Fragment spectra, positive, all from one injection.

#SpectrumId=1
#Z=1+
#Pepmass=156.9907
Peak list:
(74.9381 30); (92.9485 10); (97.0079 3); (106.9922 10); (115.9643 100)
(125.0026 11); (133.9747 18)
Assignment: Reads as inorganic or metal-containing ion. This scan alone may not settle the call. Eluted at 6.4 min.

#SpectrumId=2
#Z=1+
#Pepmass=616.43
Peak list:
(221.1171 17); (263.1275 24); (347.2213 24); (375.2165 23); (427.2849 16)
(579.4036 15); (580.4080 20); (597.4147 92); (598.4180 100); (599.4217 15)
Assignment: No annotation. Eluted at 6.4 min.

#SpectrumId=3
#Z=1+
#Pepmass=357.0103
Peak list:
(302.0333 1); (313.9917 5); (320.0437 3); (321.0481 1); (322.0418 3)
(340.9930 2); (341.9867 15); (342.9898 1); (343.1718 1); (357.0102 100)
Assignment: Ion formula probably C16H13Cl2O5+. What was isolated is the M+2 isotope of that ion. Eluted at 6.4 min.

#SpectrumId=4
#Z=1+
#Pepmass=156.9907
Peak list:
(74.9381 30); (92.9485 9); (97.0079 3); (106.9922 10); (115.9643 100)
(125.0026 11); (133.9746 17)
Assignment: Reads as inorganic or metal-containing ion. This scan alone may not settle the call. Eluted at 6.4 min.

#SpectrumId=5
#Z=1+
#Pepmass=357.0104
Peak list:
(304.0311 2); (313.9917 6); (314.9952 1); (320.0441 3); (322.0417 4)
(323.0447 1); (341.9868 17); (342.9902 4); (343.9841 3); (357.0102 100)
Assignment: Ion formula probably C16H13Cl2O5+. What was isolated is the M+2 isotope of that ion. Eluted at 6.4 min.

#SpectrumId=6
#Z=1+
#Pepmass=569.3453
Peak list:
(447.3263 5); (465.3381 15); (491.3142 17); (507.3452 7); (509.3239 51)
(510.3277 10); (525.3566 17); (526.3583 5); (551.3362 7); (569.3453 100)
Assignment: No annotation. Eluted at 6.5 min.

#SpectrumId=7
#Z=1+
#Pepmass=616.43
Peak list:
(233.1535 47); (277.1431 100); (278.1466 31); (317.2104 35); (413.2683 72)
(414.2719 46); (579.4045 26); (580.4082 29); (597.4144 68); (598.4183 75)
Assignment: Not annotated. Eluted at 6.5 min.

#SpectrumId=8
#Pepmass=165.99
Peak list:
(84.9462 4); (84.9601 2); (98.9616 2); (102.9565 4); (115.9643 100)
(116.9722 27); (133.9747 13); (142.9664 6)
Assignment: Reads as inorganic or metal-containing ion. Eluted at 6.5 min.

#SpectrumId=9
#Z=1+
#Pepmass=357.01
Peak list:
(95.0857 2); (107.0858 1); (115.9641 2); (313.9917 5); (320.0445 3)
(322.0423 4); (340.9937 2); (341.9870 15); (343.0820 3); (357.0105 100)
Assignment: Ion formula probably C16H13Cl2O5+. What was isolated is the M+2 isotope of that ion. Eluted at 6.5 min.

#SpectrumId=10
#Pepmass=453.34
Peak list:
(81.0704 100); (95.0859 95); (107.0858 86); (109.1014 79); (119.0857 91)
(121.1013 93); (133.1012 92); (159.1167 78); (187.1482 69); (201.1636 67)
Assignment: Fragments with one fitting formula: 159.1167 C12H15+, 119.0857 C9H11+, 109.1014 C8H13+, 107.0858 C8H11+, 95.0859 C7H11+, 81.0704 C6H9+. Eluted at 6.5 min.

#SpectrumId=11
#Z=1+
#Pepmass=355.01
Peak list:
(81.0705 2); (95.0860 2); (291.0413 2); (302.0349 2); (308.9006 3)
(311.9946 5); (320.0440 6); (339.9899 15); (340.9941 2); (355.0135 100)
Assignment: Fragments with one fitting formula: 95.0860 C7H11+, 81.0705 C6H9+. Eluted at 6.5 min.

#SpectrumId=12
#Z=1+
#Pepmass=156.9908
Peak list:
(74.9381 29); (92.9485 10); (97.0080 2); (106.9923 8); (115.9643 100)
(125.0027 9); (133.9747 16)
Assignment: Reads as inorganic or metal-containing ion. Eluted at 6.5 min.

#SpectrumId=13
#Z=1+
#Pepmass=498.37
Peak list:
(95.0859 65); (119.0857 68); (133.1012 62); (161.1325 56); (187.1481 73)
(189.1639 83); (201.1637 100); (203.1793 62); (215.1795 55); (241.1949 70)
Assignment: Fragments with one fitting formula: 161.1325 C12H17+, 119.0857 C9H11+, 95.0859 C7H11+. Eluted at 6.5 min.

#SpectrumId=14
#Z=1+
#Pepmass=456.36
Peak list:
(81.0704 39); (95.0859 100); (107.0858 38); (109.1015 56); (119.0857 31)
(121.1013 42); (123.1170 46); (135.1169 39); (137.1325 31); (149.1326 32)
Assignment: Fragments with one fitting formula: 149.1326 C11H17+, 137.1325 C10H17+, 119.0857 C9H11+, 109.1015 C8H13+, 107.0858 C8H11+, 95.0859 C7H11+, 81.0704 C6H9+. Eluted at 6.5 min.

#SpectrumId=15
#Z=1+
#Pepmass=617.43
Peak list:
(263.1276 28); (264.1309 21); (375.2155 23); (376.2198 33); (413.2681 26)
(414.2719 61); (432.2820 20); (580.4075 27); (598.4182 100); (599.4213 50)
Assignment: Unknown. Eluted at 6.5 min.

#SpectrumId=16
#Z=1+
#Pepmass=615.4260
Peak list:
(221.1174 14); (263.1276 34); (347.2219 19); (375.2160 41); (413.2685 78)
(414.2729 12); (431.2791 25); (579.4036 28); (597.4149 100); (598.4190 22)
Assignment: Unassigned. Eluted at 6.5 min.

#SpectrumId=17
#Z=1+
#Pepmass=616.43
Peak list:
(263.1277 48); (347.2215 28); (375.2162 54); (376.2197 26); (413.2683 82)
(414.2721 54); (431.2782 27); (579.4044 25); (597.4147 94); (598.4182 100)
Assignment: No annotation. Eluted at 6.5 min.

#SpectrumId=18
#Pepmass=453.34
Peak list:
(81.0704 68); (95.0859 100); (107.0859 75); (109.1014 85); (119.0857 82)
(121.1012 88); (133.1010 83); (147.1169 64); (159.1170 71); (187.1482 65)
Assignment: Fragments with one fitting formula: 159.1170 C12H15+, 147.1169 C11H15+, 119.0857 C9H11+, 109.1014 C8H13+, 107.0859 C8H11+, 95.0859 C7H11+, 81.0704 C6H9+. Eluted at 6.6 min.

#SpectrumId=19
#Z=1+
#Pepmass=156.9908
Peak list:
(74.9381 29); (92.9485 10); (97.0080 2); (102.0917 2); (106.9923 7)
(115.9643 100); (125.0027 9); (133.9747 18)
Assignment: Reads as inorganic or metal-containing ion. Eluted at 6.6 min.

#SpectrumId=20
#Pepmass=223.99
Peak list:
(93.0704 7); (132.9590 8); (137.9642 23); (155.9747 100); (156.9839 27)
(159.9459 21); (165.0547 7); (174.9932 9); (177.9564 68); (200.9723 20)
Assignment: Reads as inorganic or metal-containing ion. Eluted at 6.6 min.

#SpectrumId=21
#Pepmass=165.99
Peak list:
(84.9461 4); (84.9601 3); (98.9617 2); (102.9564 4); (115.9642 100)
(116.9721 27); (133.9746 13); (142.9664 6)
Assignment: Reads as inorganic or metal-containing ion. Eluted at 6.6 min.

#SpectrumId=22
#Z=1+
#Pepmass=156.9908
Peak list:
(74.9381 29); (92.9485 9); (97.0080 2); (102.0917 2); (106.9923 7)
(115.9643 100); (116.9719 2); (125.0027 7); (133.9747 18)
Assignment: Reads as inorganic or metal-containing ion. Eluted at 6.6 min.

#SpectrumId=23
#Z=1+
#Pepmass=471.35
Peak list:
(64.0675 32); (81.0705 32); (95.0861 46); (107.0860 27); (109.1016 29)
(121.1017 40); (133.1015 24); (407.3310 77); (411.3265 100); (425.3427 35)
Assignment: Fragments with one fitting formula: 109.1016 C8H13+, 107.0860 C8H11+, 95.0861 C7H11+, 81.0705 C6H9+. Eluted at 6.6 min.

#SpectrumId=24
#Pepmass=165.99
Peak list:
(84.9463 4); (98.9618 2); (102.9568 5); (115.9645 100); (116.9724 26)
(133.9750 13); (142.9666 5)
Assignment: Reads as inorganic or metal-containing ion. Eluted at 6.6 min.

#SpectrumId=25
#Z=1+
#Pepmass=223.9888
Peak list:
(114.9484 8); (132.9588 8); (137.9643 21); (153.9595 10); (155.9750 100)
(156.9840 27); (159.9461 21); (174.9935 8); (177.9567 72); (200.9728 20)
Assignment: Reads as inorganic or metal-containing ion. Eluted at 6.6 min.

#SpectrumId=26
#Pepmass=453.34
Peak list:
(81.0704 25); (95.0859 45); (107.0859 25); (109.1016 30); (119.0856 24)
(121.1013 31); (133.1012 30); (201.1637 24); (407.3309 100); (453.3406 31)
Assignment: Fragments with one fitting formula: 119.0856 C9H11+, 109.1016 C8H13+, 107.0859 C8H11+, 95.0859 C7H11+, 81.0704 C6H9+. Eluted at 6.7 min.

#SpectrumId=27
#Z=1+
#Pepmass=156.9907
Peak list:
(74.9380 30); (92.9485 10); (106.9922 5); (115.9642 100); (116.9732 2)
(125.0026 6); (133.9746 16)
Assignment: Reads as inorganic or metal-containing ion. Eluted at 6.7 min.

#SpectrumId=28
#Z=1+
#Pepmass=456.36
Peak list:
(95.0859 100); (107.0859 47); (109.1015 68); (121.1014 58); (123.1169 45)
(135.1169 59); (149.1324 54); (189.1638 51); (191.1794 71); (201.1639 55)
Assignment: Fragments with one fitting formula: 149.1324 C11H17+, 109.1015 C8H13+, 107.0859 C8H11+, 95.0859 C7H11+. Eluted at 6.7 min.

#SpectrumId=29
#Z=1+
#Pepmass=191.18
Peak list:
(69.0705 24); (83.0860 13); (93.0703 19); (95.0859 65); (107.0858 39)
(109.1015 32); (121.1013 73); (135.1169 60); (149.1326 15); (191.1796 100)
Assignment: Fragments with one fitting formula: 149.1326 C11H17+, 109.1015 C8H13+, 107.0858 C8H11+, 95.0859 C7H11+, 93.0703 C7H9+, 83.0860 C6H11+, 69.0705 C5H9+. Eluted at 6.7 min.

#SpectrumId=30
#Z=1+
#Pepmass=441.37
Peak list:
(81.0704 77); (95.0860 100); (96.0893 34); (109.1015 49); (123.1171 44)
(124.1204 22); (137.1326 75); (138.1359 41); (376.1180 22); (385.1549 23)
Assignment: Fragments with one fitting formula: 137.1326 C10H17+, 109.1015 C8H13+, 95.0860 C7H11+, 81.0704 C6H9+. Eluted at 6.8 min.

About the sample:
Source: Euphorbiaceae
MS platform: Q-Exactive Plus
Preparation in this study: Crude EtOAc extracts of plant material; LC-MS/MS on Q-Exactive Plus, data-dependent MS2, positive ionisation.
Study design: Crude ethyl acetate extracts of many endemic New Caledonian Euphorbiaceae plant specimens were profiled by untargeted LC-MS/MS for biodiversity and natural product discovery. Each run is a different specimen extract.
Extract: ethyl acetate
Method: Q-Exactive Plus, ddMS2, positive mode
Setting: New Caledonia
Material: plant crude extract
Data set: New Caledonian Euphorbiaceae part2
Accession: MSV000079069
